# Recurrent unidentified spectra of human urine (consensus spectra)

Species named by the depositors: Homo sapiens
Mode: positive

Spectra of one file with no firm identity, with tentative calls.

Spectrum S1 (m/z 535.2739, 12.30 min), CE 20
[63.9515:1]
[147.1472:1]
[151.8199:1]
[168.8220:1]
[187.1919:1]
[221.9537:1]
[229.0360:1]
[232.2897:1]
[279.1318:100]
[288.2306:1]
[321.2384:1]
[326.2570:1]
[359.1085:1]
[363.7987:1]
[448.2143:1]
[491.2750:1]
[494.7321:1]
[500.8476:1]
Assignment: Ion formula C24H40N4NaO8+; adduct and structure open. A better scan would help confirm this. (p = 0.95)

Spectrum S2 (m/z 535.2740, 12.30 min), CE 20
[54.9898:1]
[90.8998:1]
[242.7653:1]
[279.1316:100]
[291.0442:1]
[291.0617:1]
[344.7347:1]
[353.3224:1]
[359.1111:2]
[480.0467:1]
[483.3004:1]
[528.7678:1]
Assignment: Ion formula C24H40N4NaO8+; adduct and structure open. A better scan would help confirm this. (p = 0.94)

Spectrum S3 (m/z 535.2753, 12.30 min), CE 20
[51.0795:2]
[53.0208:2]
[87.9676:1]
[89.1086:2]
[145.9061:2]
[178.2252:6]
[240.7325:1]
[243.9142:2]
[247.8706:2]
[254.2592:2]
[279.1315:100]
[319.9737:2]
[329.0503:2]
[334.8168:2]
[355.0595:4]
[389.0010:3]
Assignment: Ion formula probably C24H40N4NaO8+. A better scan would help confirm this. (p = 0.87)

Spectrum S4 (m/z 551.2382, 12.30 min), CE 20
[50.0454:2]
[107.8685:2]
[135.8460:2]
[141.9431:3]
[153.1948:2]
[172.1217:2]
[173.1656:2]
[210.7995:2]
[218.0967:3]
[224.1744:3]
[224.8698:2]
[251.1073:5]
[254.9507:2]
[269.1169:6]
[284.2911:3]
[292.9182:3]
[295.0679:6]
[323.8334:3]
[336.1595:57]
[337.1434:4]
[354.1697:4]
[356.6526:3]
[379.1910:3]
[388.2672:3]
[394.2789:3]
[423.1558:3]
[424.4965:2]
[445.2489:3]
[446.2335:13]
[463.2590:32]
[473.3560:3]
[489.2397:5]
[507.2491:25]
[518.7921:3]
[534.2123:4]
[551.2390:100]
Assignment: Mass differences fit CO2 to 507.2491. Ranked ion formulas (unconfirmed): C30H35N2O8+ (score 0.26, explains 76%). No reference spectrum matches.

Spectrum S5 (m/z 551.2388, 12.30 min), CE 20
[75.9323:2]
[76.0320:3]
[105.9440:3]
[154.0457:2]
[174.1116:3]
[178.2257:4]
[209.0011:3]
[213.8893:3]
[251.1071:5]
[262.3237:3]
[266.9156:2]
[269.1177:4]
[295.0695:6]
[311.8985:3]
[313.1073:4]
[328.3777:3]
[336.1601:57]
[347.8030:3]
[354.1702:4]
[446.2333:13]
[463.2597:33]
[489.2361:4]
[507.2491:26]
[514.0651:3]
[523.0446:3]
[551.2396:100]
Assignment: Mass differences fit CO2 to 507.2491. Ranked ion formulas (unconfirmed): C30H35N2O8+ (score 0.11, explains 67%). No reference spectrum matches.

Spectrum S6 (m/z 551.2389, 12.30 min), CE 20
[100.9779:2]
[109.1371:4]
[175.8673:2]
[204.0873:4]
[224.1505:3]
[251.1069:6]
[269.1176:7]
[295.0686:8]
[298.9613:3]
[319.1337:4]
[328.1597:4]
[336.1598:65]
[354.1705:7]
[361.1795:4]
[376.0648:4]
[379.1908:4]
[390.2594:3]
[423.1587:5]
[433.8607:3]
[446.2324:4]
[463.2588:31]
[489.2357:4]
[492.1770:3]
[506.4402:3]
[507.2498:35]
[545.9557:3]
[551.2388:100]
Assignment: Mass differences fit CO2 to 507.2498. Ranked ion formulas (unconfirmed): C30H35N2O8+ (score 0.28, explains 79%). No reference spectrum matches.

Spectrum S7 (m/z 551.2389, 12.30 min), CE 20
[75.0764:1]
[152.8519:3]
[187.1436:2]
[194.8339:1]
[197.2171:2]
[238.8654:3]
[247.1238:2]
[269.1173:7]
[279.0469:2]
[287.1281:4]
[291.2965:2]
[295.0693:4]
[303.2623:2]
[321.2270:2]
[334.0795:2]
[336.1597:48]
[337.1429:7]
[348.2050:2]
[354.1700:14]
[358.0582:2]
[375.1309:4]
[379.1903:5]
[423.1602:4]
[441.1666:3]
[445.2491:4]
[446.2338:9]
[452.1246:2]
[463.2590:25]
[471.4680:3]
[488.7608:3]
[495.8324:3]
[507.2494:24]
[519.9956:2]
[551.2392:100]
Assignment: Mass differences fit CO2 to 507.2494. Ranked ion formulas (unconfirmed): C30H35N2O8+ (score 0.14, explains 76%). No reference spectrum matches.

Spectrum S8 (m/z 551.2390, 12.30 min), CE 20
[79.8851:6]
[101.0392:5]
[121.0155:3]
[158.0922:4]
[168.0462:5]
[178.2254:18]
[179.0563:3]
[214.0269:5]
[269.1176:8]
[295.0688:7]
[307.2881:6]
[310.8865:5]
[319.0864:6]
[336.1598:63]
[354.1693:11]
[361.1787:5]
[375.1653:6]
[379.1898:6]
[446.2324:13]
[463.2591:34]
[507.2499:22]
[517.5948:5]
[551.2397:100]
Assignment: Mass differences fit CO2 to 507.2499. Small ions: 158.0922 C6H12N3O2+, 101.0392 C8H5+. Formula: undetermined. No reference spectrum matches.

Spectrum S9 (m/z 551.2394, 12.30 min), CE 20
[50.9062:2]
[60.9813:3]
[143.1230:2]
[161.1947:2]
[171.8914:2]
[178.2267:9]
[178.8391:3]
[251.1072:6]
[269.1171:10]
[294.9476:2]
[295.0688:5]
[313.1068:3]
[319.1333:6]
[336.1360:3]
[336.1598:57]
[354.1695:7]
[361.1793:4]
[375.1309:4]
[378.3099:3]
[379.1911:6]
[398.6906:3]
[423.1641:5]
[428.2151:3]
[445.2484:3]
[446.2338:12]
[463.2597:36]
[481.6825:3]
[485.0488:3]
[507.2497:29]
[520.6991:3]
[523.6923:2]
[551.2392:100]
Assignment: Mass differences fit CO2 to 507.2497. Ranked ion formulas (unconfirmed): C30H35N2O8+ (score 0.43, explains 78%). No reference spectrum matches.

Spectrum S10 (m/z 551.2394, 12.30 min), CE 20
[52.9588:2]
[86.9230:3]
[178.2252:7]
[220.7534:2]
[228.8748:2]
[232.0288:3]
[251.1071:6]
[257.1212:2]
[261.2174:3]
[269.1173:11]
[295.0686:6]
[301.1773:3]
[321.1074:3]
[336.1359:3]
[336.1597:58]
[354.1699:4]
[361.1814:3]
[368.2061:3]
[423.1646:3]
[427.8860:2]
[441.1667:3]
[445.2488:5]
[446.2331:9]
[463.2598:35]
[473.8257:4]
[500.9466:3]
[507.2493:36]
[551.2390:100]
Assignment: Mass differences fit CO2 to 507.2493. Ranked ion formulas (unconfirmed): C30H35N2O8+ (score 0.50, explains 76%). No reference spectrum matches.

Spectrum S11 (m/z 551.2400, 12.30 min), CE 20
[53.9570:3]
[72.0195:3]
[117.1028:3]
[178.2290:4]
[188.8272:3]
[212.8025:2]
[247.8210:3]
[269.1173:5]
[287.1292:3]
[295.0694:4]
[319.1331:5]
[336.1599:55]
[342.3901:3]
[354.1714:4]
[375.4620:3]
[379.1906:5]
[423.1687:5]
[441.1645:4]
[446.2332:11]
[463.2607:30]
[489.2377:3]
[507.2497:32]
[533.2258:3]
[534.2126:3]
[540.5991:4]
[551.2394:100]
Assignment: Mass differences fit CO2 to 507.2497. Ranked ion formulas (unconfirmed): C30H35N2O8+ (score 0.67, explains 72%). Top candidate: [M+H]+ of C30H34N2O8. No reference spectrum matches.

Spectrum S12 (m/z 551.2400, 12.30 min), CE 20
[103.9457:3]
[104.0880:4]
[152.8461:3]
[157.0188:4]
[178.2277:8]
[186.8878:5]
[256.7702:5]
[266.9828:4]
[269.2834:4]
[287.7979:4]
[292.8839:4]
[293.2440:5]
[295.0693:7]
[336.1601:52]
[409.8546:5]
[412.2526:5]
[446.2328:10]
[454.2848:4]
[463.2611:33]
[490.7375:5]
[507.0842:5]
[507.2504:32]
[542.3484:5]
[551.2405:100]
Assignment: Mass differences fit CO2 to 507.2504. Ranked ion formulas (unconfirmed): C30H35N2O8+ (score 0.11, explains 50%). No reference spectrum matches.

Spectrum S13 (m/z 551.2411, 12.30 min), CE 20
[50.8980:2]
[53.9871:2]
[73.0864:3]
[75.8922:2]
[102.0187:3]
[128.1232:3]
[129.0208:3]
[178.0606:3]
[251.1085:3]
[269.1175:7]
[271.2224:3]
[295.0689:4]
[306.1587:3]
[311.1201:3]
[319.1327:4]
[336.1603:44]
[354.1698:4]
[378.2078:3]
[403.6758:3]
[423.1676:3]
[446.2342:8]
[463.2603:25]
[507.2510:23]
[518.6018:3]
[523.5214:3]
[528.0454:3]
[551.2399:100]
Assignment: Mass differences fit CO2 to 507.2510. Small ions: 102.0187 C3H4NO3+. Formula: undetermined. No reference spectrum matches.

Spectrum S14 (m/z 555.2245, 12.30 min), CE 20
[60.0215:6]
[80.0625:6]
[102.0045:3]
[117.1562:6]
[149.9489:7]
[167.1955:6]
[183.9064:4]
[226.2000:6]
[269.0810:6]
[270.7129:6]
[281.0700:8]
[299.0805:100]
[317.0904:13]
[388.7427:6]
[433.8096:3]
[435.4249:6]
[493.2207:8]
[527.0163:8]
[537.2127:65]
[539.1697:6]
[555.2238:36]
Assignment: Formula: undetermined. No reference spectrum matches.

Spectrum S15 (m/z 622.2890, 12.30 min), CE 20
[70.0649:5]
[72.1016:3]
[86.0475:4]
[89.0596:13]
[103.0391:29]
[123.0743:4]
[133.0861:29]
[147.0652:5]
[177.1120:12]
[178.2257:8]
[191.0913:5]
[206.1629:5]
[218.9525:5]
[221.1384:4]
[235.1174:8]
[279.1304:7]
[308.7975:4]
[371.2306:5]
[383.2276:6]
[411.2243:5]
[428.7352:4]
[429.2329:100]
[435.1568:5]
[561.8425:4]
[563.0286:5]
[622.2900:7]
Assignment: Small ions: 133.0861 C6H13O3+, 103.0391 C4H7O3+, 89.0596 C4H9O2+, 70.0649 C4H8N+. Commonly read as 133.0861 (polyethylene glycol unit), though other structures fit. Formula: undetermined. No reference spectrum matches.

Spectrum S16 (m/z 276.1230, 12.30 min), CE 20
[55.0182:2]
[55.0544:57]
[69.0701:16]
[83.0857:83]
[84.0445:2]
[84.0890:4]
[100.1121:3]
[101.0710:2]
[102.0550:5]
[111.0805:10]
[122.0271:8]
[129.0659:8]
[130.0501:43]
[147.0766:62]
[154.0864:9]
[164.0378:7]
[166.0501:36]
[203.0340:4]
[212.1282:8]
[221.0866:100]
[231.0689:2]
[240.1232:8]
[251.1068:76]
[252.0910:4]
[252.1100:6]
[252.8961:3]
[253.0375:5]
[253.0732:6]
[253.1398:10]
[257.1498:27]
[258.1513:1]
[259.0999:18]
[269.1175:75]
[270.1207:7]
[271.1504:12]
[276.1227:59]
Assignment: Ion formula probably C15H18NO4+. A better scan would help confirm this.
